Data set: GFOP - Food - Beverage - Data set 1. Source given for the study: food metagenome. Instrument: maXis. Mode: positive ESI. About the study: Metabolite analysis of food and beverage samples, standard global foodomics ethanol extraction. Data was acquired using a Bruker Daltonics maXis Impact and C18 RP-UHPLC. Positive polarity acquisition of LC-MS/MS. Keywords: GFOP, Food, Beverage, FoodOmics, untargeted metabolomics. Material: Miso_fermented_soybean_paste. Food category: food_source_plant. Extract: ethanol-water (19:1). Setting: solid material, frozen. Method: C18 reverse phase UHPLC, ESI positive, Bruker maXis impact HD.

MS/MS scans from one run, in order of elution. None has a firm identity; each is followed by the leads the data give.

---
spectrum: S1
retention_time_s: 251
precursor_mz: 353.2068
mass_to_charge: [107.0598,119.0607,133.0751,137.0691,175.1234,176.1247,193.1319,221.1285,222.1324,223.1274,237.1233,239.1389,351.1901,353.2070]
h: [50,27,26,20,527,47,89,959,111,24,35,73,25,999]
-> Ion C18H29N2O5+, likely [M+H]+ of C18H28N2O5; structure open.
Peak assignments: 353.2070 precursor | 239.1389 C12H19N2O3+ | 221.1285 C12H17N2O2+ | 175.1234 C11H15N2+ | 107.0598 C6H7N2+

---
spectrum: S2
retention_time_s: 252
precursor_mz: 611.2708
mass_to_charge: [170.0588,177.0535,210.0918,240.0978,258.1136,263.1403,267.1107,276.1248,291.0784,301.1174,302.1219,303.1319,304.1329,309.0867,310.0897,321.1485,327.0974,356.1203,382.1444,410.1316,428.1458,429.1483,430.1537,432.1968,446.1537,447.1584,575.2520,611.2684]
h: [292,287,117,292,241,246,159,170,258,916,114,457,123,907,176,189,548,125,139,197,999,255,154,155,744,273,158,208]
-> Candidate ion formulas, none certain: C31H39N4O9+ (score 0.14, explains 96%). Losses from the precursor: 2 H2O to 575.2520.

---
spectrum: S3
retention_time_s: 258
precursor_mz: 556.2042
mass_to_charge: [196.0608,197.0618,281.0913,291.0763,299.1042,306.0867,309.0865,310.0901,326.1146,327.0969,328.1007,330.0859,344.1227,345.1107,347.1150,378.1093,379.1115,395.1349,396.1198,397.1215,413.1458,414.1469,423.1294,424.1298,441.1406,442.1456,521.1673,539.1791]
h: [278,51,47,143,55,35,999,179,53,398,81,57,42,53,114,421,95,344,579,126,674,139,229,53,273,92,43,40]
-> No confident match or formula.

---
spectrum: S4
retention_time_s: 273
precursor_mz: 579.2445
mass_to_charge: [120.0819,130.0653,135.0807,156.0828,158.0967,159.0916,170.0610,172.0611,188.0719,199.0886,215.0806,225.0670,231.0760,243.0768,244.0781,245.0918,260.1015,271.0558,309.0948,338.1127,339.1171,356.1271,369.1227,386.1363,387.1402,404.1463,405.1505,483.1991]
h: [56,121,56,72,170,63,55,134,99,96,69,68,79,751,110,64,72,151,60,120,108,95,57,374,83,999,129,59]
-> Fragments with one fitting formula: 159.0916 C10H11N2+, 158.0967 C11H12N+, 135.0807 C9H11O+, 130.0653 C9H8N+.

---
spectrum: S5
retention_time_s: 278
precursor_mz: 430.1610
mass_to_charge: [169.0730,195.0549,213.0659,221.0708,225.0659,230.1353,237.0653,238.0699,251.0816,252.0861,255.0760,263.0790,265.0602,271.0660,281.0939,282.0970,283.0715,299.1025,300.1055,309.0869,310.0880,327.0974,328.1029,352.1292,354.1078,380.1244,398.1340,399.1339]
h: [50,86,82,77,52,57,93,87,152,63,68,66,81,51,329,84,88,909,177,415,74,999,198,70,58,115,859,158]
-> Tentative composition C21H24N3O7+.
Peak assignments: 398.1340 C20H20N3O6+ (CH4O lost) | 380.1244 C20H18N3O5+ (CH6O2 lost) | 354.1078 C18H16N3O5+ (C3H8O2 lost) | 352.1292 C19H18N3O4+ (C2H6O3 lost) | 327.0974 C17H15N2O5+ | 309.0869 C17H13N2O4+ | 299.1025 C16H15N2O4+ | 283.0715 C15H11N2O4+ | 281.0939 C19H11N3+• | 265.0602 C15H9N2O3+ | 255.0760 C14H11N2O3+ | 251.0816 C15H11N2O2+ | 237.0653 C14H9N2O2+ | 225.0659 C13H9N2O2+ | 221.0708 C14H9N2O+ | 213.0659 C12H9N2O2+ | 195.0549 C12H7N2O+

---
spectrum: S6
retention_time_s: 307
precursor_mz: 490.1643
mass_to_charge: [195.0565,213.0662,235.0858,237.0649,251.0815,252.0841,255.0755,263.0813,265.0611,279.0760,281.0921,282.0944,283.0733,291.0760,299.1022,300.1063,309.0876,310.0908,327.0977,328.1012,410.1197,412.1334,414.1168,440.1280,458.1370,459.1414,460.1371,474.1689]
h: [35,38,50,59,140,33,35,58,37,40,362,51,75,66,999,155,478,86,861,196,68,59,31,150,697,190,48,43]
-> Candidate ion formulas, none certain: C23H28N3O7S+ (score 0.21, explains 87%).

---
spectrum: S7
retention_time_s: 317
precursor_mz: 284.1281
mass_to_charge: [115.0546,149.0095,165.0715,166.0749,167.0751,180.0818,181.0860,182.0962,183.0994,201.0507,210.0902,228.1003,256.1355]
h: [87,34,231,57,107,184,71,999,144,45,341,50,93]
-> Tentative composition C17H18NO3+. This ion alone may not settle the call.
Peak assignments: 182.0962 C13H12N+ | 180.0818 C13H10N+ | 115.0546 C9H7+

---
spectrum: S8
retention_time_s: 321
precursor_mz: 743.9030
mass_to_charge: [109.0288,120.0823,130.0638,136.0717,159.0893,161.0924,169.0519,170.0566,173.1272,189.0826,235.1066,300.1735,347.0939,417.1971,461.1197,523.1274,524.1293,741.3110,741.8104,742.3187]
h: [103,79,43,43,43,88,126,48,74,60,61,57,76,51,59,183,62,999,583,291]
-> Fragments with one fitting formula: 161.0924 C6H13N2O3+, 109.0288 C6H5O2+.

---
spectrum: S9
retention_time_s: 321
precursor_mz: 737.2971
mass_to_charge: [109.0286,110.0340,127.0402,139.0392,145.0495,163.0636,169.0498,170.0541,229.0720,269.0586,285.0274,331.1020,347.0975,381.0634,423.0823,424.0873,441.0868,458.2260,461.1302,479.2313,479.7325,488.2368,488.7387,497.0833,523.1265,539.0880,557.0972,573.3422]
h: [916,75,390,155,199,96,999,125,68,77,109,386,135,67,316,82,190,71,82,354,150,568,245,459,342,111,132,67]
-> Fragments with one fitting formula: 139.0392 C7H7O3+, 109.0286 C6H5O2+.

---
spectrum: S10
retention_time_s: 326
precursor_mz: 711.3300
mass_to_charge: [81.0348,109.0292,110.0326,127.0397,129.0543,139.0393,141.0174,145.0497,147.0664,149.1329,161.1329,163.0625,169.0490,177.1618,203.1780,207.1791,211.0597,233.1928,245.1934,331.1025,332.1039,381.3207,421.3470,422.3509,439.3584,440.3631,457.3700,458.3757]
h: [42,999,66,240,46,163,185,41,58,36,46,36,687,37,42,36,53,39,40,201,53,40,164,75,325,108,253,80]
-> Fragments with one fitting formula: 139.0393 C7H7O3+, 127.0397 C6H7O3+, 109.0292 C6H5O2+.

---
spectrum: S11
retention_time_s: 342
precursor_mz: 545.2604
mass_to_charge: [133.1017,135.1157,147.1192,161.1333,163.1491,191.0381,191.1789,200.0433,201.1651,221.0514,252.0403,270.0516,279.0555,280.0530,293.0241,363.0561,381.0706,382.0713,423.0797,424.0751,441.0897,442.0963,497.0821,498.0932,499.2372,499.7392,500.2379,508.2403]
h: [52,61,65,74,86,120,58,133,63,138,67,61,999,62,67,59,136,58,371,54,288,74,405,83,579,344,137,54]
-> Fragments with one fitting formula: 163.1491 C12H19+, 161.1333 C12H17+, 133.1017 C10H13+.

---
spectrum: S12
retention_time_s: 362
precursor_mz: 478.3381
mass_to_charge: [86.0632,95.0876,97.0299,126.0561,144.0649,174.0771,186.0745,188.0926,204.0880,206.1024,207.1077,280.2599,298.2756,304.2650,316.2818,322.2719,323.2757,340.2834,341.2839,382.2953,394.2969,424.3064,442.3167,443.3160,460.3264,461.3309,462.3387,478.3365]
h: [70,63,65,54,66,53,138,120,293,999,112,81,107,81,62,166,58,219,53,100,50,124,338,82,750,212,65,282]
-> Ion C24H48NO8+, likely [M+H]+ of C24H47NO8; structure open. This scan alone may not settle the call.
Peak assignments: 478.3365 precursor | 460.3264 C24H46NO7+ (H2O lost) | 442.3167 C24H44NO6+ (2 H2O lost) | 424.3064 C24H42NO5+ (3 H2O lost) | 394.2969 C23H40NO4+ (CH8O4 lost) | 382.2953 C22H40NO4+ (C2H8O4 lost) | 298.2756 C18H36NO2+ | 206.1024 C8H16NO5+ | 188.0926 C8H14NO4+ | 174.0771 C7H12NO4+ | 144.0649 C6H10NO3+ | 126.0561 C6H8NO2+

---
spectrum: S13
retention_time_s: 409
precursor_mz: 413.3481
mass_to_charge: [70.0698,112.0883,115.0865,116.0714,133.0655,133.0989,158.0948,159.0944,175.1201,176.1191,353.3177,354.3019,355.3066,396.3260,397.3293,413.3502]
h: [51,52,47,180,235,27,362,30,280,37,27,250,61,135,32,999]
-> [M+H]+ of C22H44N4O3; probably C16:0 N-Acyl Arginine, CCCCCCCCCCCCCCCC(=O)NC(CCCN=C(N)N)C(=O)O or a near isomer. Class: Carboxylic acids and derivatives.
Peak assignments: 413.3502 precursor | 354.3019 C21H40NO3+ (CH5N3 lost) | 353.3177 C21H41N2O2+ (CH4N2O lost) | 176.1191 C10H14N3+ | 175.1201 C6H15N4O2+ | 133.0655 C9H9O+ | 116.0714 C5H10NO2+ | 115.0865 C5H11N2O+
Structure candidates for C22H44N4O3 [M+H]+, most likely first: C16:0 N-Acyl Arginine, CCCCCCCCCCCCCCCC(=O)NC(CCCN=C(N)N)C(=O)O 0.37 | none of these 0.63

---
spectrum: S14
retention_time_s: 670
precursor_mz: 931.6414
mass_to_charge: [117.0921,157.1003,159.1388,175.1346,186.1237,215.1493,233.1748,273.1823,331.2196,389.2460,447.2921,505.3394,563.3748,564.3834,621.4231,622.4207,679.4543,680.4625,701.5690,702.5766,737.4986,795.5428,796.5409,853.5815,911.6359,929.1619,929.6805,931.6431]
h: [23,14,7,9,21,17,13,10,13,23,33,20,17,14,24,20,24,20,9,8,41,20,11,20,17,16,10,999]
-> Losses from the precursor: HF to 911.6359. Fragments with one fitting formula: 159.1388 C9H19O2+.
